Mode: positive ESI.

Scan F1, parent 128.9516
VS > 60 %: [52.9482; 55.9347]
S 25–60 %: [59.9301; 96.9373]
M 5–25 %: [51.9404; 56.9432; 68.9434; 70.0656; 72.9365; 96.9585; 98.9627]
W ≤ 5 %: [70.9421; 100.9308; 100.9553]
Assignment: Likely inorganic or metal-containing ion. (p = 0.80).

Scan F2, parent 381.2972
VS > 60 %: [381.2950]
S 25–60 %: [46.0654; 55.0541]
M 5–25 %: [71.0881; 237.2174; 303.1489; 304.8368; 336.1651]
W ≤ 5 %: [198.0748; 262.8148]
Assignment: Fragments with one fitting formula: 55.0541 C4H7+, 46.0654 C2H8N+.

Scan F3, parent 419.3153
VS > 60 %: [71.0852 [C5H11+]; 85.1011 [C6H13+]]
S 25–60 %: [57.0699 [C4H9+]; 149.0232 [C8H5O3+]]
M 5–25 %: [43.0553; 90.9760; 108.0445; 150.0284; 203.0214; 271.0432]
W ≤ 5 %: [58.0732; 237.0720; 238.8964; 354.8165; 373.2330]
Assignment: Best ion formula, uncertain: C26H43O4+. The call may need more than this one scan. (p = 0.78).

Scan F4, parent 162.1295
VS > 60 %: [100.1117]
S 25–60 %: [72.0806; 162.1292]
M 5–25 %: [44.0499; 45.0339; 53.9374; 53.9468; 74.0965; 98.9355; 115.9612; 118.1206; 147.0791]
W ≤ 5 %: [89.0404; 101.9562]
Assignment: Fragments with one fitting formula: 100.1117 C6H14N+, 74.0965 C4H12N+, 72.0806 C4H10N+, 44.0499 C2H6N+.

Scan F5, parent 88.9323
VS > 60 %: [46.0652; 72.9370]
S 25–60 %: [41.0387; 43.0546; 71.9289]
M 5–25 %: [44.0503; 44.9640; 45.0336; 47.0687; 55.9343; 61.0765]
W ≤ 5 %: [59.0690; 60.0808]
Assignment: Probably not a sample metabolite as such: iron adduct ion, FeHO2+. (p = 0.97).

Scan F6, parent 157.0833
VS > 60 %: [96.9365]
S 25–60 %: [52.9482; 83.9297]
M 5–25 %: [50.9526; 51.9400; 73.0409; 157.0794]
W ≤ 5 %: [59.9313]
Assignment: Likely inorganic or metal-containing ion. (p = 0.80).

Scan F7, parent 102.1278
VS > 60 %: [58.0651 [C3H8N+]; 102.1282 [C6H16N+ (precursor)]]
S 25–60 %: [46.0654 [C2H8N+]; 72.0810 [C4H10N+]; 74.0966 [C4H12N+]]
M 5–25 %: [41.0386 [C3H5+]; 44.0499 [C2H6N+]; 46.0301; 73.9377]
W ≤ 5 %: [57.0713; 72.9369; 83.9288]
Assignment: Likely Triethylamine, CCN(CC)CC (C6H15N, [M+H]+). Likely class: Organonitrogen compounds. (p = 0.80).
Possible structures for C6H15N [M+H]+ (probability): Triethylamine, CCN(CC)CC: 0.80; none of these: 0.20

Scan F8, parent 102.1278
VS > 60 %: [58.0654 [C3H8N+]; 102.1271 [C6H16N+ (precursor)]]
S 25–60 %: [44.0499 [C2H6N+]; 46.0654 [C2H8N+]; 74.0959 [C4H12N+]]
M 5–25 %: [41.0387 [C3H5+]; 57.0709; 72.0813 [C4H10N+]]
W ≤ 5 %: [72.9380]
Assignment: Likely Triethylamine, CCN(CC)CC (C6H15N, [M+H]+). (p = 0.80).
Possible structures for C6H15N [M+H]+ (probability): Triethylamine, CCN(CC)CC: 0.80; none of these: 0.20

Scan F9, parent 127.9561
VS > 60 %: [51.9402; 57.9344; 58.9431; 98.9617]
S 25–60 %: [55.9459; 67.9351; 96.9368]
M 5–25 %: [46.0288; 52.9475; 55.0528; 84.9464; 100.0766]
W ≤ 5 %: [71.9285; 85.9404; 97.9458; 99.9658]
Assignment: Likely inorganic or metal-containing ion. (p = 0.80).

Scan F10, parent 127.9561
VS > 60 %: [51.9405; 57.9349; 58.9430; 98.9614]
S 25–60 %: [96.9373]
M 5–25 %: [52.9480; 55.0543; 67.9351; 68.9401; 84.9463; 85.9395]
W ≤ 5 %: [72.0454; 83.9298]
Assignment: Likely inorganic or metal-containing ion. (p = 0.80).

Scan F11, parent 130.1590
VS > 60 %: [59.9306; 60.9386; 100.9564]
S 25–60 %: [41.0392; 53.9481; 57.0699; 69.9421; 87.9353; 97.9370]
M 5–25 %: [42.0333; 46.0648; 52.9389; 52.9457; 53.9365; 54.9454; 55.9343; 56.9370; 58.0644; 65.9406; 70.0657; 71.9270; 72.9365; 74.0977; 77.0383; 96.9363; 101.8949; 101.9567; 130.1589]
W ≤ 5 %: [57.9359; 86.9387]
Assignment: Best ion formula, uncertain: C8H20N+. Much of the strong signal is not assigned to this ion.

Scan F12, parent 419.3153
VS > 60 %: [71.0858 [C5H11+]; 149.0226 [C8H5O3+]]
S 25–60 %: [57.0699 [C4H9+]; 85.1000 [C6H13+]]
M 5–25 %: [43.0544 [C3H7+]; 58.0753; 72.0901; 95.0824; 200.1511; 237.0784; 337.1958; 355.0651; 358.7939; 368.7967]
W ≤ 5 %: [89.9909; 239.0755; 343.8316; 351.1423]
Assignment: Best ion formula, uncertain: C26H43O4+. The call may need more than this one scan. (p = 0.70).

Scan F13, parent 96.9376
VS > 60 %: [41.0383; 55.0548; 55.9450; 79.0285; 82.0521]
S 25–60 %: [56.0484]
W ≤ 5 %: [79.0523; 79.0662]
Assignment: Not annotated.

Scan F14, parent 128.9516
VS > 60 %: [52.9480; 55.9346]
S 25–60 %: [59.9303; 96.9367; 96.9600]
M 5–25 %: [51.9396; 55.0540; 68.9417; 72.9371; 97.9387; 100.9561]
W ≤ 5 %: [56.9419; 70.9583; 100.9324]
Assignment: Likely inorganic or metal-containing ion. (p = 0.80).

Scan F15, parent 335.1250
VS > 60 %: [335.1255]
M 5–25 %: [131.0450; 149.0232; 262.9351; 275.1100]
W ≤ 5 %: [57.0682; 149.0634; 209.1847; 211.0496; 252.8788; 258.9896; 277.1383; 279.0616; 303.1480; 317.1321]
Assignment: Best ion formula, uncertain: C19H20NaO4+.

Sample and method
Organism or sample type: Homo sapiens
Acquired on: 6545 Q-TOF LC/MS
Dataset: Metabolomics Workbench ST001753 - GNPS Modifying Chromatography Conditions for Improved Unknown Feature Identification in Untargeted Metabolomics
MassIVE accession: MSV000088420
